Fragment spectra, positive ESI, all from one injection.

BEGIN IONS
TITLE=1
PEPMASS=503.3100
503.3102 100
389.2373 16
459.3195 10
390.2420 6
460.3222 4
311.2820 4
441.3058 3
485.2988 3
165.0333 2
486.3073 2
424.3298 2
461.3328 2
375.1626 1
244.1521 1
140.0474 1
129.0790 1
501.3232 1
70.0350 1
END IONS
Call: Losses from the precursor: H2O to 485.2988, CO2 to 459.3195. Observed at 5.5 min.

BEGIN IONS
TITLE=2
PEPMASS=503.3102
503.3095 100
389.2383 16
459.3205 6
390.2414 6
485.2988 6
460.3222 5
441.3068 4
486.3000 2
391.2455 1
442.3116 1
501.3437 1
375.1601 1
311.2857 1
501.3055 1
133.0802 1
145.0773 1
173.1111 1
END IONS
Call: Best ion formula, uncertain: C26H44N2NaO6+. Observed at 5.6 min.

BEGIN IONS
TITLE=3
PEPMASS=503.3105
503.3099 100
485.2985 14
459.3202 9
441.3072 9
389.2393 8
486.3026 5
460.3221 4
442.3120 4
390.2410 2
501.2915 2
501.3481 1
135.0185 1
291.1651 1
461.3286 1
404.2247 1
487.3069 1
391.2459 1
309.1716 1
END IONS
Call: Best ion formula, uncertain: C26H44N2NaO6+. Observed at 5.7 min.

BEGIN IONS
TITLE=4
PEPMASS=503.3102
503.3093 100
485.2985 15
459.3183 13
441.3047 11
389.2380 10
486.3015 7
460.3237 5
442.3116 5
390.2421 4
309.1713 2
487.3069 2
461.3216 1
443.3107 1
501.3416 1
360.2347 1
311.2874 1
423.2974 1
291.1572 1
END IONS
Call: Best ion formula, uncertain: C26H44N2NaO6+. Observed at 5.7 min.

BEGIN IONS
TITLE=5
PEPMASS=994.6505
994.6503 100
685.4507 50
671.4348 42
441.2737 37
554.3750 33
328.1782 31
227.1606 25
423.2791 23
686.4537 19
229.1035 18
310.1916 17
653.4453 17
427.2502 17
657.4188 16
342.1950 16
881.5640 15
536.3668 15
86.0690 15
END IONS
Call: Unknown. Observed at 5.9 min.

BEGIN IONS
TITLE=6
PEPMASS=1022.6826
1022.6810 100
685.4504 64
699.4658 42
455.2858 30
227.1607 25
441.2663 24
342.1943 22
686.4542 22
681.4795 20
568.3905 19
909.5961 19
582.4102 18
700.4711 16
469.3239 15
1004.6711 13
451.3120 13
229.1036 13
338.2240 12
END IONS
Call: Losses from the precursor: H2O to 1004.6711. Observed at 6.1 min.

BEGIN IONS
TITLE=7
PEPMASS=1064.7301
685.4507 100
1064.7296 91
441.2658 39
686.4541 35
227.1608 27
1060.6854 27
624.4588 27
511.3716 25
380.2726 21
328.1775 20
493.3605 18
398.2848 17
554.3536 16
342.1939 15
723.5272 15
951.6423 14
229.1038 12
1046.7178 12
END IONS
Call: Losses from the precursor: H2O to 1046.7178. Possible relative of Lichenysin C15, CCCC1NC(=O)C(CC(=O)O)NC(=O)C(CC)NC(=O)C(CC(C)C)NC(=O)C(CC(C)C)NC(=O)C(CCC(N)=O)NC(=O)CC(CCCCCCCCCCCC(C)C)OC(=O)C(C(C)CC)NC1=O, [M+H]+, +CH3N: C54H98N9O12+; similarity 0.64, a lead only. Observed at 6.6 min.

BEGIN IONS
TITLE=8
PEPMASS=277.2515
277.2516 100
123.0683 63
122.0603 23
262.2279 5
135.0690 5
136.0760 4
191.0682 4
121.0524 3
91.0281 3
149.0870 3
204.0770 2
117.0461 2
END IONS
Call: Unknown. Observed at 6.6 min.

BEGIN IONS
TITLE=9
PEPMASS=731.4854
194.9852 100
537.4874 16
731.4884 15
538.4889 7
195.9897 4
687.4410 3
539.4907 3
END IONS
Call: Best ion formula, uncertain: C37H73NaO10P+. Observed at 6.8 min.
Peaks:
731.4884 = precursor
537.4874 = C34H65O4+

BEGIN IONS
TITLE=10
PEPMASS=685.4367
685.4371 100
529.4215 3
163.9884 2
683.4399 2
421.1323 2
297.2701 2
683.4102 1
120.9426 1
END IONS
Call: Best ion formula, uncertain: C42H63NaO4P+. Another ion of the same compound would help confirm this. Observed at 6.8 min.

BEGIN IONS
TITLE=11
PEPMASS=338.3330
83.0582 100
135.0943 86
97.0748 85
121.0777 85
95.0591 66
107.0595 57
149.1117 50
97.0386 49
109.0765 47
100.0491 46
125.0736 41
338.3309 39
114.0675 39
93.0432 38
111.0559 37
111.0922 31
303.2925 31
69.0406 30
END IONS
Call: Low-mass fragments fit 111.0922 C6H11N2+, 109.0765 C6H9N2+. Observed at 6.8 min.

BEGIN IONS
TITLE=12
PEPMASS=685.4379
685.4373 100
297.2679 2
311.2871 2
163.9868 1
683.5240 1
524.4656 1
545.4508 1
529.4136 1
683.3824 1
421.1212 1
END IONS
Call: Composition C42H63NaO4P+; not identified further. Another ion of the same compound would help confirm this. Observed at 6.8 min.

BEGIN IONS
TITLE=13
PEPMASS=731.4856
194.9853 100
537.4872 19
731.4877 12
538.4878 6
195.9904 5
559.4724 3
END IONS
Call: Best ion formula, uncertain: C37H73NaO10P+. Another ion of the same compound would help confirm this. Observed at 6.8 min.

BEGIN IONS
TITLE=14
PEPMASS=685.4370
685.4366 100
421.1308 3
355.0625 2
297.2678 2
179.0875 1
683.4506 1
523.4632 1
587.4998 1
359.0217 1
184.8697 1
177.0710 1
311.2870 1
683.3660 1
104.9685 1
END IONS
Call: Composition C42H63NaO4P+; not identified further. Another ion of the same compound would help confirm this. Observed at 6.9 min.

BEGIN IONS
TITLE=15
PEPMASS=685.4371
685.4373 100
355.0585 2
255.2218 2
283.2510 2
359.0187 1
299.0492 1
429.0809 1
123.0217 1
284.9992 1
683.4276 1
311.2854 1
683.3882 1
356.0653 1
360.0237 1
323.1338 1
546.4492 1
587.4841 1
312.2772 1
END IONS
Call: Composition C42H63NaO4P+; not identified further. Another ion of the same compound would help confirm this. Observed at 6.9 min.

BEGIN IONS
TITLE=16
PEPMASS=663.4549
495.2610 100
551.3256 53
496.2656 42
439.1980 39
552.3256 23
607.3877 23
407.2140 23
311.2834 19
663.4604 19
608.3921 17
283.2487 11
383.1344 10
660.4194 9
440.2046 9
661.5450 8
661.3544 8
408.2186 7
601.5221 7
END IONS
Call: Composition C42H64O4P+; not identified further. This scan alone may not settle the call. Observed at 7.1 min.

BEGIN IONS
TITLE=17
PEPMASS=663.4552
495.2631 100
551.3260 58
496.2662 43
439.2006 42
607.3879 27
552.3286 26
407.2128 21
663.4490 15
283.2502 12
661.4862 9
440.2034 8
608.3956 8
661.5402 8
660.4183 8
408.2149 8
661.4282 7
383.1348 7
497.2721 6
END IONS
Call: Composition C42H64O4P+; not identified further. This scan alone may not settle the call. Observed at 7.1 min.

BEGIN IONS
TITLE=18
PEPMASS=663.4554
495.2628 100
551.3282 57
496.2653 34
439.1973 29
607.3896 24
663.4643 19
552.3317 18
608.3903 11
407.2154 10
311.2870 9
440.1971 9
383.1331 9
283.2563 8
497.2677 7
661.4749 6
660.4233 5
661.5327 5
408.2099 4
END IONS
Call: [M+H]+ of C42H63O4P, probably Tris(2,4-di-tert-butylphenyl)phosphate, CC(C)(C)c1ccc(OP(=O)(Oc2ccc(C(C)(C)C)cc2C(C)(C)C)Oc2ccc(C(C)(C)C)cc2C(C)(C)C)c(C(C)(C)C)c1. Observed at 7.1 min.

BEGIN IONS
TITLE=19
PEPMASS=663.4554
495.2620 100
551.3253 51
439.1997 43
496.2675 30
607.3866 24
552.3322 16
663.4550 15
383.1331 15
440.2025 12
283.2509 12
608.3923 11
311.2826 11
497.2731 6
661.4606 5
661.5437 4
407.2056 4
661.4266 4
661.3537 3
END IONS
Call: Composition C42H64O4P+; not identified further. This scan alone may not settle the call. Observed at 7.2 min.

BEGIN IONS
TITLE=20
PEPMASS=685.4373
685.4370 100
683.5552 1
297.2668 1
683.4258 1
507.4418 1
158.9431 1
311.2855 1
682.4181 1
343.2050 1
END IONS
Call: Composition C42H63NaO4P+; not identified further. Another ion of the same compound would help confirm this. Observed at 7.6 min.

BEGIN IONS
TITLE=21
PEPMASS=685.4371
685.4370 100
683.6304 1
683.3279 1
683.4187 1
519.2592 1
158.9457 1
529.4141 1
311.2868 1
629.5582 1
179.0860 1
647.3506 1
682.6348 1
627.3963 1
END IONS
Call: Composition C42H63NaO4P+; not identified further. Another ion of the same compound would help confirm this. Observed at 7.6 min.

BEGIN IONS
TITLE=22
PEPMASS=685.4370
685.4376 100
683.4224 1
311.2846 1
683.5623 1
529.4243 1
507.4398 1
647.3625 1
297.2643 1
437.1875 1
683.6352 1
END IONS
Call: Composition C42H63NaO4P+; not identified further. Another ion of the same compound would help confirm this. Observed at 7.7 min.

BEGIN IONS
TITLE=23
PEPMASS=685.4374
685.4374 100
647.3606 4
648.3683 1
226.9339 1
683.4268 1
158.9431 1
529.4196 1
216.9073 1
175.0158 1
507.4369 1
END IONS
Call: Best ion formula, uncertain: C42H63NaO4P+. Another ion of the same compound would help confirm this. Observed at 7.7 min.

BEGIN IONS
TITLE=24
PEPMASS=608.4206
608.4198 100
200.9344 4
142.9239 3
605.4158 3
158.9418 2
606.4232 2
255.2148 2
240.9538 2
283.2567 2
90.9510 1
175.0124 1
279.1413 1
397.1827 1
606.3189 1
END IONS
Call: Best ion formula, uncertain: C31H64NO6P2+. This scan alone may not settle the call. Observed at 7.9 min.

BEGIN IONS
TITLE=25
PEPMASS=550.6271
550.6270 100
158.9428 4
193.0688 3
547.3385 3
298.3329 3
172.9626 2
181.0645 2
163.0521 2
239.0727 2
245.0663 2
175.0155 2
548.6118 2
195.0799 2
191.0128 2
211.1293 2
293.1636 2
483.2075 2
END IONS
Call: Reads as inorganic or metal-containing ion. This scan alone may not settle the call. Observed at 7.9 min.

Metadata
Study organism: Skin microbe isolates
MS platform: impact HD
Setting: human skin isolate
Material: culture extract of skin isolate
Medium: TSB
Extract: SPE HLB, 100% MeOH elution
Dataset: Human Skin Microbiome Isolates
Tags: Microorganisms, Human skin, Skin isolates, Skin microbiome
